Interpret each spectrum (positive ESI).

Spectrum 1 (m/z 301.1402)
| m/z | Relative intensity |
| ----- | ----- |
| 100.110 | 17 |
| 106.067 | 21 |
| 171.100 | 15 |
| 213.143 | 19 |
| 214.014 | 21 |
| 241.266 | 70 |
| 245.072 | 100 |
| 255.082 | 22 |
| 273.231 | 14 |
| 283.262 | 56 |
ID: The ion is C16H22NaO4+. This ion alone may not settle the call. Eluted at 26.7 min.

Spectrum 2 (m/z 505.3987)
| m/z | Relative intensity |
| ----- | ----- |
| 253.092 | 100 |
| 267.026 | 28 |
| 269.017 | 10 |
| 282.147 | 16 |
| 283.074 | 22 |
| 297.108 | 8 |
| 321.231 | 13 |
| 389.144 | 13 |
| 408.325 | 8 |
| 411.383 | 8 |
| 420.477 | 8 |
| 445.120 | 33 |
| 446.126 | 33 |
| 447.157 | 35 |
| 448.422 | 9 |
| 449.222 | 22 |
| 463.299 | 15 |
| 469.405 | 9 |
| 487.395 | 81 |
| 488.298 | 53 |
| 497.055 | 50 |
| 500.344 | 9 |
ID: Ion formula probably C30H53N2O4+. A better scan would help confirm this. Eluted at 26.7 min.

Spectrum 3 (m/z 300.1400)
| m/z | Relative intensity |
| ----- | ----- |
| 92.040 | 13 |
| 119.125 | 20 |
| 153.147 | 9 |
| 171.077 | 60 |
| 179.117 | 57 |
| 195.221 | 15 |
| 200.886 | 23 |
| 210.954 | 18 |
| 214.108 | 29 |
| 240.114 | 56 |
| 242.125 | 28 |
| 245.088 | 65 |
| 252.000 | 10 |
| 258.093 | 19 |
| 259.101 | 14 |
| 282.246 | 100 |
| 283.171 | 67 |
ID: Mass differences fit C3H6 to 258.093. Eluted at 26.8 min.

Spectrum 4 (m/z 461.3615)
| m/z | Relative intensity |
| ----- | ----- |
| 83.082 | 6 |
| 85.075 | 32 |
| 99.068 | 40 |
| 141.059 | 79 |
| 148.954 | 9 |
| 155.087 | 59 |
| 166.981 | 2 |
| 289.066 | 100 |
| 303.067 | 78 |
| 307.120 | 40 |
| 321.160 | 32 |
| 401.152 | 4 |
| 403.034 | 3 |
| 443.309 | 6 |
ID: Ion formula probably C29H49O4+. This ion alone may not settle the call. Some main peaks are unassigned, so the spectrum may be mixed. Eluted at 27.4 min.

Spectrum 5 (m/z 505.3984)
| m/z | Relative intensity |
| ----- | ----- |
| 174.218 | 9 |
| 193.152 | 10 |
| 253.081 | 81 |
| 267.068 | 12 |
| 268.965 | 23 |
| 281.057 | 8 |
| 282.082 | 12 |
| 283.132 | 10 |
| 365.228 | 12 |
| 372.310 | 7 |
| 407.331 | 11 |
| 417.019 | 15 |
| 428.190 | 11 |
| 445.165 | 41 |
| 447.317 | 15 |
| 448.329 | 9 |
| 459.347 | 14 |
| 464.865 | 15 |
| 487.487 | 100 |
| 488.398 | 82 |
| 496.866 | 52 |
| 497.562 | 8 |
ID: Ion formula probably C30H53N2O4+. A better scan would help confirm this. Eluted at 27.5 min.

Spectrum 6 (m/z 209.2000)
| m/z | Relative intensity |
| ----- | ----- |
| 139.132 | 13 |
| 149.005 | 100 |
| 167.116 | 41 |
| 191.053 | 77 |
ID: Ion formula probably C13H25N2+. A better scan would help confirm this. Some main peaks are unassigned, so the spectrum may be mixed. Eluted at 27.6 min.

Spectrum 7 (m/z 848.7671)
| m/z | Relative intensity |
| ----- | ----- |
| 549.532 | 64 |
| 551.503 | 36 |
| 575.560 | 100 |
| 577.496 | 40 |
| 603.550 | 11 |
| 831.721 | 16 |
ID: Ion formula probably C53H102NO6+. Eluted at 27.6 min.

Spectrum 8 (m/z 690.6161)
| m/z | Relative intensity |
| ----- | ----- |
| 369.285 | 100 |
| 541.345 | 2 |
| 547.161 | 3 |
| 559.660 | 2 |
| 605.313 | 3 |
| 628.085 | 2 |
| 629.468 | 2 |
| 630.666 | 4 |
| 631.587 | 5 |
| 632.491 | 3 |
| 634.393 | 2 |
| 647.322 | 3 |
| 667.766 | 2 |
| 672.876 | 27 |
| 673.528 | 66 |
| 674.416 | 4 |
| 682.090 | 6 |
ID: Ion formula probably C47H80NO2+. A better scan would help confirm this. Some main peaks are unassigned, so the spectrum may be mixed. Eluted at 28.2 min.

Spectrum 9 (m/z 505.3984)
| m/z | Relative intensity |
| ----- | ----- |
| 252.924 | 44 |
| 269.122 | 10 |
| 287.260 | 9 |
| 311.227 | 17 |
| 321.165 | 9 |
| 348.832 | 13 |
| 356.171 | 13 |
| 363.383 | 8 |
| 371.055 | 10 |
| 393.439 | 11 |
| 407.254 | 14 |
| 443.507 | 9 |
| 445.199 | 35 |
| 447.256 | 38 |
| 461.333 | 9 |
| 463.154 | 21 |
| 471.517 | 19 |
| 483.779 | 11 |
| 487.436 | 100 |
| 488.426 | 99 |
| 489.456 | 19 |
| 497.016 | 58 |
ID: Ion formula probably C30H53N2O4+. A better scan would help confirm this. Some main peaks are unassigned, so the spectrum may be mixed. Eluted at 28.2 min.

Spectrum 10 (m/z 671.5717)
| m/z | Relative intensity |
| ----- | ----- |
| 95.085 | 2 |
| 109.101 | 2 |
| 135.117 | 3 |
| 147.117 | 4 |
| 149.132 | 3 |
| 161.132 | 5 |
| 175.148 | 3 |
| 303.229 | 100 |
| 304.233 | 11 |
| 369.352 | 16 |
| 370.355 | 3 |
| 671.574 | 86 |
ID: A weak lead: CE 18:2, C45H76O2, [M+Na]+. Confidence 0.58. Eluted at 28.3 min.
Peaks:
  147.117 C11H15+
  161.132 C12H17+
  303.229 C18H32NaO2+
  369.352 C27H45+
  671.574 precursor

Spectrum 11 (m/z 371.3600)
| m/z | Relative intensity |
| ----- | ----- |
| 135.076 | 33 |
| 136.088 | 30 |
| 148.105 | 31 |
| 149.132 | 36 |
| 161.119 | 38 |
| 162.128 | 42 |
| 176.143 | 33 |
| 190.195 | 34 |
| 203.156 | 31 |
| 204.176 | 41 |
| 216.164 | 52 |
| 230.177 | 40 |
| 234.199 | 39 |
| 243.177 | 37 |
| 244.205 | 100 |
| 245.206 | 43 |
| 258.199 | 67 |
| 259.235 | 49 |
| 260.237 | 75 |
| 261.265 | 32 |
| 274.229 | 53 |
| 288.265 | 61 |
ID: By mass alone: 162.128 C11H16N+, 149.132 C11H17+. Eluted at 28.3 min.

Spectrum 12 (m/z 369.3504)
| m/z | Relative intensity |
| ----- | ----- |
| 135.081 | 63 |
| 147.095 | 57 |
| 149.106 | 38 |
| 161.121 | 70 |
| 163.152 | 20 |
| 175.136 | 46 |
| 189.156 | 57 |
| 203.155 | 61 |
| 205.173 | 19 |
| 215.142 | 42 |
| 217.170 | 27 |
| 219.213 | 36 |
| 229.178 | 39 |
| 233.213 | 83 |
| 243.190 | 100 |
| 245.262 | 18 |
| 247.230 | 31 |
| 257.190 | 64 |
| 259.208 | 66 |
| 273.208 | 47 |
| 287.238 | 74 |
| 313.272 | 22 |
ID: Ion formula probably C27H45+. A better scan would help confirm this. Some main peaks are unassigned, so the spectrum may be mixed. Eluted at 28.4 min.

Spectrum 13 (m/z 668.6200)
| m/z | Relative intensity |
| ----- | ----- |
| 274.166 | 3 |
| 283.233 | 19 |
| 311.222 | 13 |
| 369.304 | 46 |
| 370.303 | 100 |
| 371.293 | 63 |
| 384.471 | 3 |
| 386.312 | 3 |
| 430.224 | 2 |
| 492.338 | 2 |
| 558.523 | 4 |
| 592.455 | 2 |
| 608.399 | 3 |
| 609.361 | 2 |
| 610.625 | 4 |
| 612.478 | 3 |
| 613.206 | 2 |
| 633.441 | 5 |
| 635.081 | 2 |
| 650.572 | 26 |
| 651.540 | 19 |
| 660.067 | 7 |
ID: Ion formula probably C41H82NO5+. A better scan would help confirm this. Some main peaks are unassigned, so the spectrum may be mixed. Eluted at 28.4 min.

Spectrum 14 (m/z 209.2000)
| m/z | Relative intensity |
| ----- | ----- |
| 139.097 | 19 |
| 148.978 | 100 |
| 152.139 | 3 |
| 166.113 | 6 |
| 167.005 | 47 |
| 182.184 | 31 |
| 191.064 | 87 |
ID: Ion formula probably C13H25N2+. A better scan would help confirm this. Some main peaks are unassigned, so the spectrum may be mixed. Eluted at 28.4 min.

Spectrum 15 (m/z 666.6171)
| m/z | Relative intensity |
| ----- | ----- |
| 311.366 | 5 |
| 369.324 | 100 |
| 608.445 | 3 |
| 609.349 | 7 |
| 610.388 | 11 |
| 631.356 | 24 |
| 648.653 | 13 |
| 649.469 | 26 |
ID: Ion formula probably C45H80NO2+. A better scan would help confirm this. Some main peaks are unassigned, so the spectrum may be mixed. Eluted at 28.5 min.

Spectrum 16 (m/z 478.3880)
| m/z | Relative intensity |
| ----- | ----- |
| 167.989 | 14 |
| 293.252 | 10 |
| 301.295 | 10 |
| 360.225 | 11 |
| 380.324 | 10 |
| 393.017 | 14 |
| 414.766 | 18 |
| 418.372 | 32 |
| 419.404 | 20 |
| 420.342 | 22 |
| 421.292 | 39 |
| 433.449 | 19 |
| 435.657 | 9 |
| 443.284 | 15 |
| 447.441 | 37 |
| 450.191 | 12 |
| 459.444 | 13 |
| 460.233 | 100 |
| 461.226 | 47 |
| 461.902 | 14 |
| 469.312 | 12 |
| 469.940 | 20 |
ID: Ion formula probably C29H52NO4+. Some main peaks are unassigned, so the spectrum may be mixed. Eluted at 28.7 min.

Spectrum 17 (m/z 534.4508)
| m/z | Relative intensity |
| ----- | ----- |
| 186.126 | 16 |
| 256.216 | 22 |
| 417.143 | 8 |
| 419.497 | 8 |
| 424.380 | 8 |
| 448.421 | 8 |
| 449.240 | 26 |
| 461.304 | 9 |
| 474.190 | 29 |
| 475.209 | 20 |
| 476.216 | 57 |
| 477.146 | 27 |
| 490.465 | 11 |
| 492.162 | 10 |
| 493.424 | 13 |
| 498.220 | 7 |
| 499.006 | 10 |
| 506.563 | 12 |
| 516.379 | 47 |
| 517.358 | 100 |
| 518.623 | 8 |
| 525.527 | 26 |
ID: Ion formula probably C33H60NO4+. A better scan would help confirm this. Some main peaks are unassigned, so the spectrum may be mixed. Eluted at 28.7 min.

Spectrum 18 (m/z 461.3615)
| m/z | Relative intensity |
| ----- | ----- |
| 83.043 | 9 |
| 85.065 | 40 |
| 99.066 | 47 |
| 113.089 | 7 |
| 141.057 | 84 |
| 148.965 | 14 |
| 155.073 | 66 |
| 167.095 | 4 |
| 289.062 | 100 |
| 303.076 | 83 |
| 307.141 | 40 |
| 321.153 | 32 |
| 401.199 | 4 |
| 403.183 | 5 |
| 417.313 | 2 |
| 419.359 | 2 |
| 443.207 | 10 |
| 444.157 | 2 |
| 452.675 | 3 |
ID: By mass alone: 99.066 C3H7N4+, 85.065 C5H9O+. Eluted at 29.0 min.

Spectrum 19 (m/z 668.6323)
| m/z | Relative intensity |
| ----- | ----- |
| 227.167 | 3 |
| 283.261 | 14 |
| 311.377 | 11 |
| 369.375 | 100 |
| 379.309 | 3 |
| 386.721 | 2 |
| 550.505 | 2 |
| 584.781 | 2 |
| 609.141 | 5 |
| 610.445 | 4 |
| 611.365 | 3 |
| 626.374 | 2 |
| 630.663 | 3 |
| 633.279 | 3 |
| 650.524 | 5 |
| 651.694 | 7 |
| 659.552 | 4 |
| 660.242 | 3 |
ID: The ion is C45H82NO2+. A better scan would help confirm this. Eluted at 29.0 min.

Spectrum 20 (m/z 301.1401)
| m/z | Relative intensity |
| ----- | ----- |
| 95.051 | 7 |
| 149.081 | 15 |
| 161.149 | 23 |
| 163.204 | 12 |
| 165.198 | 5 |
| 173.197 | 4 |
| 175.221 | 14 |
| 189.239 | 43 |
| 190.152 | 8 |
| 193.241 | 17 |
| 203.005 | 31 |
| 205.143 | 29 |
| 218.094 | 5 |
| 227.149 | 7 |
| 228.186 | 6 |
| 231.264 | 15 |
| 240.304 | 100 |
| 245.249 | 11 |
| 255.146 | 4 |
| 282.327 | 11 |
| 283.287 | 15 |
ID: The ion is C16H22NaO4+. This ion alone may not settle the call. Eluted at 29.0 min.

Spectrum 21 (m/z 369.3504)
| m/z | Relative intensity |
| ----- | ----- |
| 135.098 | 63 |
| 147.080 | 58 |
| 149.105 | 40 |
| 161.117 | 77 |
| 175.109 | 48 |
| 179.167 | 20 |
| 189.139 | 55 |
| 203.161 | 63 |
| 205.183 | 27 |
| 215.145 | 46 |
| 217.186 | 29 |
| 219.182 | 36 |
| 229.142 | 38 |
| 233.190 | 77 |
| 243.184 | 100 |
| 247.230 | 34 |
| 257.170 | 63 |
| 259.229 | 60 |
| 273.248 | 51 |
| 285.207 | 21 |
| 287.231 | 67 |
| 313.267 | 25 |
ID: Ion formula probably C27H45+. A better scan would help confirm this. Some main peaks are unassigned, so the spectrum may be mixed. Eluted at 29.1 min.

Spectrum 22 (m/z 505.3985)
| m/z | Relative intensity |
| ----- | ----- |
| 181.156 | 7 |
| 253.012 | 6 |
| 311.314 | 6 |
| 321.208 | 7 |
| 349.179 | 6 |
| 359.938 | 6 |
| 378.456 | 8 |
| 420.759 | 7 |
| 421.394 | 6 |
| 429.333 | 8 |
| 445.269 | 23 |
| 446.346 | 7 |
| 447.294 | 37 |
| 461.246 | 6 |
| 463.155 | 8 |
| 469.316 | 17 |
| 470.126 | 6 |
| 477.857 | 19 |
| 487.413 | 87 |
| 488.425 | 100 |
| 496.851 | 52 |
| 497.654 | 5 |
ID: Ion formula probably C30H53N2O4+. A better scan would help confirm this. Some main peaks are unassigned, so the spectrum may be mixed. Eluted at 29.1 min.

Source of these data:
Sample origin: Homo sapiens
Acquired on: LTQ Velos ETD
Study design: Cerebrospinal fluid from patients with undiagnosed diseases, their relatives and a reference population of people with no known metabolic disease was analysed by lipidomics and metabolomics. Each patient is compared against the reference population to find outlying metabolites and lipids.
This injection: material: cerebrospinal fluid; method: LC-MS/MS lipidomics, positive mode; clinical group: reference population, no known metabolic disease
Study: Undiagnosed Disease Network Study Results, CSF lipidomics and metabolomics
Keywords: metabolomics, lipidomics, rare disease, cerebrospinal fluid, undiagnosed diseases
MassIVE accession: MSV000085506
